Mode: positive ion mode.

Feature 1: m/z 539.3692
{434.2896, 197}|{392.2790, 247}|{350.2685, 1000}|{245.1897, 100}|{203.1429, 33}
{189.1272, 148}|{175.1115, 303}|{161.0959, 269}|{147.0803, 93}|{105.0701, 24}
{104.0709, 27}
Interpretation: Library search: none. Formula candidates: C29H51N2O7+ (98% of fragment height). Under C29H51N2O7+: assigned ions: 392.2790 C23H38NO4+, 350.2685 C21H36NO3+, 175.1115 C12H15O+, 161.0959 C11H13O+. tR 5.4 min.

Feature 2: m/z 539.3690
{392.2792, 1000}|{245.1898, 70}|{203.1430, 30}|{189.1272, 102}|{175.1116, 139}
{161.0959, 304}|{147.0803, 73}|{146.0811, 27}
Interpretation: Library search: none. Formula candidates: C29H51N2O7+ (97% of fragment height). Under C29H51N2O7+: assigned ions: 392.2792 C23H38NO4+, 245.1898 C17H25O+, 189.1272 C13H17O+, 175.1116 C12H15O+, 161.0959 C11H13O+, 147.0803 C10H11O+. tR 5.2 min.

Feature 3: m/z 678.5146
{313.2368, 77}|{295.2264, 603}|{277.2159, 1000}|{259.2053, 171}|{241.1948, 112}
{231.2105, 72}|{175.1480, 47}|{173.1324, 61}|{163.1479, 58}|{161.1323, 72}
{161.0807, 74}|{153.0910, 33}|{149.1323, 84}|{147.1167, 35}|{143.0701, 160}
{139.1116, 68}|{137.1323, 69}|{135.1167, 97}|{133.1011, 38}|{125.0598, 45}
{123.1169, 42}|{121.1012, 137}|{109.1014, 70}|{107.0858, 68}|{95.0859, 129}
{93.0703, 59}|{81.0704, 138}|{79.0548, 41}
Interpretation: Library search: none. Formula candidates: C36H72NO10+ (100% of fragment height). If right, neutral C36H68O10, [M+NH4]+. Small ions: 143.0701 C7H11O3+, 135.1167 C10H15+, 121.1012 C9H13+, 95.0859 C7H11+, 81.0704 C6H9+. tR 5.1 min.

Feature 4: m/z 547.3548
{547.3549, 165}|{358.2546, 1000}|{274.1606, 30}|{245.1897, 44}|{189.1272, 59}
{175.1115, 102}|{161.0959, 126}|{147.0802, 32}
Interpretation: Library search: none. Formula candidates: C31H51N2O4S+ (100% of fragment height). tR 5.2 min.

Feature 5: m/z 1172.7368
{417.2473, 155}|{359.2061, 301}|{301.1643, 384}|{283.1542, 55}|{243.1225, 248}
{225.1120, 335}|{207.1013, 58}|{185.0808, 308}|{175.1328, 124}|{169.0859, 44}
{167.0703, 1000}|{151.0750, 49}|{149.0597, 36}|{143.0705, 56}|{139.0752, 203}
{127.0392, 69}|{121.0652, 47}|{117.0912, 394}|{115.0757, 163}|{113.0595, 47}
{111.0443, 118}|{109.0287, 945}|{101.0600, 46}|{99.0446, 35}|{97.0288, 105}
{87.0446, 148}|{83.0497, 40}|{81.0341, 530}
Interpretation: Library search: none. Formula: undetermined. Small ions: 117.0912 C6H13O2+, 115.0757 C6H11O2+, 109.0287 C6H5O2+, 87.0446 C4H7O2+, 81.0341 C5H5O+. tR 5.3 min.

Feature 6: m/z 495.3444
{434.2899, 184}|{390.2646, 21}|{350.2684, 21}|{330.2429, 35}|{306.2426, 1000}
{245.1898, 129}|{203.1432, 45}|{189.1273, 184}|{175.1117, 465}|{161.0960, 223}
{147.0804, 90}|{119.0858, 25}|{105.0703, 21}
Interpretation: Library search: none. Formula candidates: C27H47N2O6+ (100% of fragment height). tR 5.3 min.

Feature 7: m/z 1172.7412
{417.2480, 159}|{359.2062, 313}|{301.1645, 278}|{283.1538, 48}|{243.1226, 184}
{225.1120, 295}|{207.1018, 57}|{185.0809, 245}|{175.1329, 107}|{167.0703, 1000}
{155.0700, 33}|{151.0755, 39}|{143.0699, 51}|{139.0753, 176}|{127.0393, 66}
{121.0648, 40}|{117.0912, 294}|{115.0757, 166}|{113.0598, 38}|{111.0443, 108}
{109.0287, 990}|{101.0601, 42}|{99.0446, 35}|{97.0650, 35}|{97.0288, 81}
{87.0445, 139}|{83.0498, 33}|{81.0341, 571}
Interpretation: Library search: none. Formula: undetermined. Small ions: 117.0912 C6H13O2+, 115.0757 C6H11O2+, 109.0287 C6H5O2+, 87.0445 C4H7O2+, 81.0341 C5H5O+. tR 5.1 min.

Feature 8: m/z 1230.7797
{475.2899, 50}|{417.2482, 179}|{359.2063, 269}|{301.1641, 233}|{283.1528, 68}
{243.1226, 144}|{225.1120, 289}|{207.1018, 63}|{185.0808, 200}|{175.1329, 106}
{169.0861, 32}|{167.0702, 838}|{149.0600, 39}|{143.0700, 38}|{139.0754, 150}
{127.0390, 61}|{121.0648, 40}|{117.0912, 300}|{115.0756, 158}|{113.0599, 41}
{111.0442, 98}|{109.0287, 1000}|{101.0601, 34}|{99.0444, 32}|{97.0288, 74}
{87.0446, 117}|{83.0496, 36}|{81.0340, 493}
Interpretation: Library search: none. Formula: undetermined. Small ions: 117.0912 C6H13O2+, 115.0756 C6H11O2+, 109.0287 C6H5O2+, 87.0446 C4H7O2+, 81.0340 C5H5O+. tR 5.4 min.

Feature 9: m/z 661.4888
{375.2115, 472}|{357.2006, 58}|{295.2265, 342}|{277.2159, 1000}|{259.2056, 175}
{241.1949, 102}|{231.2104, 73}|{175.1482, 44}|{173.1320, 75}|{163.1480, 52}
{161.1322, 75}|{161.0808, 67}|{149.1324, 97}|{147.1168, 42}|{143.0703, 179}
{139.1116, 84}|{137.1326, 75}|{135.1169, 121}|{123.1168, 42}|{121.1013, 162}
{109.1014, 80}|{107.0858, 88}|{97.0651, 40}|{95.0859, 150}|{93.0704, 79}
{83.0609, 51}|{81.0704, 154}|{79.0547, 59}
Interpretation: Best ion formula, uncertain: C36H69O10+. (p = 0.69). tR 5.2 min.

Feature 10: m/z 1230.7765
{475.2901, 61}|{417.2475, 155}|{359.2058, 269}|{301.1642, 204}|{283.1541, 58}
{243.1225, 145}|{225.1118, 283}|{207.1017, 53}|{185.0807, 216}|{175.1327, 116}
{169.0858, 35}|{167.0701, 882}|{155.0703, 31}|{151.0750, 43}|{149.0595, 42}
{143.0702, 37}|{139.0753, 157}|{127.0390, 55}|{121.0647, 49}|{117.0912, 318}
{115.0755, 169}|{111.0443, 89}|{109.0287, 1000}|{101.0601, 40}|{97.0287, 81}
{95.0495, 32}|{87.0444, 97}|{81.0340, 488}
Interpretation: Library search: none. Formula: undetermined. Small ions: 117.0912 C6H13O2+, 115.0755 C6H11O2+, 109.0287 C6H5O2+, 87.0444 C4H7O2+, 81.0340 C5H5O+. tR 5.4 min.

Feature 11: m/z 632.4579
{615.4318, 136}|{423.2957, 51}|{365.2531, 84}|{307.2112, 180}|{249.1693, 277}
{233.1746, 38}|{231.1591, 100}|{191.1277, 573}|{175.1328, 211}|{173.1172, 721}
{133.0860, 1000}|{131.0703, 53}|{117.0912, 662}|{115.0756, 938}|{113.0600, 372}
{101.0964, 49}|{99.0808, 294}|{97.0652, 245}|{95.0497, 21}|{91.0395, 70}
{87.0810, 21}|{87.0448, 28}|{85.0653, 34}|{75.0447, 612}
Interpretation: Assigned ions: 191.1277 C9H19O4+, 173.1172 C9H17O3+, 133.0860 C6H13O3+, 117.0912 C6H13O2+, 115.0756 C6H11O2+, 75.0447 C3H7O2+. [M+NH4]+ of C30H62O12; a weak lead is CC(O)COC(C)COC(C)COC(COCC(C)OCC(C)OC(C)CO)COCC(C)OCC(C)OC(C)CO or something close to it. (p = 0.51). tR 5.3 min.

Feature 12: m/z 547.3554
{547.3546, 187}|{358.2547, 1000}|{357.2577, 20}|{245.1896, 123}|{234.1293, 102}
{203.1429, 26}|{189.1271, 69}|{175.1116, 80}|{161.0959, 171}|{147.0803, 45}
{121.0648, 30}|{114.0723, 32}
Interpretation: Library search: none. Formula candidates: C31H51N2O4S+ (95% of fragment height). tR 5.4 min.

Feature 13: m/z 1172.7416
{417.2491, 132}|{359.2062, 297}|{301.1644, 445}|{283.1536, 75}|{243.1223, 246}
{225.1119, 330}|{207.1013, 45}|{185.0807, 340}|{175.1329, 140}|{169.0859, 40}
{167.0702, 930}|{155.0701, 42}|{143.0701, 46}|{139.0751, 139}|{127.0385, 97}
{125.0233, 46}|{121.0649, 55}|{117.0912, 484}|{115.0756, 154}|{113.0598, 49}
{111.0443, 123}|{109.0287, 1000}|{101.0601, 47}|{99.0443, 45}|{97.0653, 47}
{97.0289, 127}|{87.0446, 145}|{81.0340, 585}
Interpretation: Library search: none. Formula: undetermined. Small ions: 117.0912 C6H13O2+, 115.0756 C6H11O2+, 109.0287 C6H5O2+, 87.0446 C4H7O2+, 81.0340 C5H5O+. tR 5.3 min.

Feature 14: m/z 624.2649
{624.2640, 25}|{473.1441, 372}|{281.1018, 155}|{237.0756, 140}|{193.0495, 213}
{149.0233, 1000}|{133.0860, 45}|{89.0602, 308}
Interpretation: Ion C30H42NO13+, likely [M+NH4]+ of C30H38O13; structure open. (p = 0.85). tR 5.1 min.

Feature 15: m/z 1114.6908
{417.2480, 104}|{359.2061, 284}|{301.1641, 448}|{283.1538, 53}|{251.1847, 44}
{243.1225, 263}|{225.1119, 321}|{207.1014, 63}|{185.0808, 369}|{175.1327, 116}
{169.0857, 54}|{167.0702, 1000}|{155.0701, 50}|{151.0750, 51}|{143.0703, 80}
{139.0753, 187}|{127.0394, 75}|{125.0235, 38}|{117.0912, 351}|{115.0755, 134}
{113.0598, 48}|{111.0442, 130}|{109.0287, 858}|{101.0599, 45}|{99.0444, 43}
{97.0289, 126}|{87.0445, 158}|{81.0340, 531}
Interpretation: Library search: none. Formula: undetermined. Small ions: 117.0912 C6H13O2+, 115.0755 C6H11O2+, 109.0287 C6H5O2+, 87.0445 C4H7O2+, 81.0340 C5H5O+. tR 5.1 min.

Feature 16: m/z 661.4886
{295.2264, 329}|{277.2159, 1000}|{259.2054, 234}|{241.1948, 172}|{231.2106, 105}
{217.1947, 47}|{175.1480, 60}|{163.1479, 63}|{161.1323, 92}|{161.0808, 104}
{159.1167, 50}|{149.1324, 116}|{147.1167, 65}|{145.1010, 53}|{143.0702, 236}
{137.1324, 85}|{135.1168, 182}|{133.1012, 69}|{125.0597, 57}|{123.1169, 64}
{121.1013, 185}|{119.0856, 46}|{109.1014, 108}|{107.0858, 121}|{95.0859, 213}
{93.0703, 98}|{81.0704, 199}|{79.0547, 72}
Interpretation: Fragments: 295.2264 C18H31O3+, 277.2159 C18H29O2+, 143.0702 C7H11O3+. Best ion formula, uncertain: C36H69O10+. (p = 0.69). tR 5.0 min.

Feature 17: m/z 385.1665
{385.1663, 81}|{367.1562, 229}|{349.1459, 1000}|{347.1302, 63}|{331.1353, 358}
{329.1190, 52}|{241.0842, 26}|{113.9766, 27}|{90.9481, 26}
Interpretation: Likely iron adduct ion: FeC18H33O5+. (p = 0.64). tR 5.1 min.

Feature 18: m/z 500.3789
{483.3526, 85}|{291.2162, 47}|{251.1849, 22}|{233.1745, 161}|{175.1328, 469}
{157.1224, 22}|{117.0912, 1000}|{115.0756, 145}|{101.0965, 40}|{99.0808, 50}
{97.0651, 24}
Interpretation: Likely PPG (8), CC(O)COC(C)COC(C)COC(C)COC(C)COC(C)COC(C)COC(C)CO (C24H50O9, [M+NH4]+). (p = 0.77). tR 5.4 min.
Possible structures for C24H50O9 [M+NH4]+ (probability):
- 77% PPG (8), CC(O)COC(C)COC(C)COC(C)COC(C)COC(C)COC(C)COC(C)CO
- 5% OCCCOCCCOCCCOCCCOCCCOCCCOCCCOCCCO
- 4% CC(O)COC(C)COC(C)COC(C)COCC(C)OCC(C)OCC(C)OCC(C)O
- 14% other

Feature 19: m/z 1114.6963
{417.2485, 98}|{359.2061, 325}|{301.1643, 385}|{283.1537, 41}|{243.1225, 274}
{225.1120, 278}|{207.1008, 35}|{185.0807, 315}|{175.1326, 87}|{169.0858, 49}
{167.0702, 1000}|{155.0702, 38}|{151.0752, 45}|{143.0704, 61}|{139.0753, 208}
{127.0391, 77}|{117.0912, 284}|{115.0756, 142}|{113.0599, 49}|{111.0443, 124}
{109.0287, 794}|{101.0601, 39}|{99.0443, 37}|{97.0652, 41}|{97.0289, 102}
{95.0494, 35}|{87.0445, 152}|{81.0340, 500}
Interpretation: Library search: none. Formula: undetermined. Small ions: 117.0912 C6H13O2+, 115.0756 C6H11O2+, 109.0287 C6H5O2+, 87.0445 C4H7O2+, 81.0340 C5H5O+. tR 5.0 min.

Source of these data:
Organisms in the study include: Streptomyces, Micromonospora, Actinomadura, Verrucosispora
Acquired on: Q Exactive
Study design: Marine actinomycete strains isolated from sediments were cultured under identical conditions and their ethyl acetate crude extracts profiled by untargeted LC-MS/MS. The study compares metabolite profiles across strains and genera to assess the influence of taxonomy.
This injection: strain: PTE-013; medium: medium A1; time: 7 days; method: Q Exactive, C18, positive mode; extract: ethyl acetate; material: bacterial culture crude extract
Dataset: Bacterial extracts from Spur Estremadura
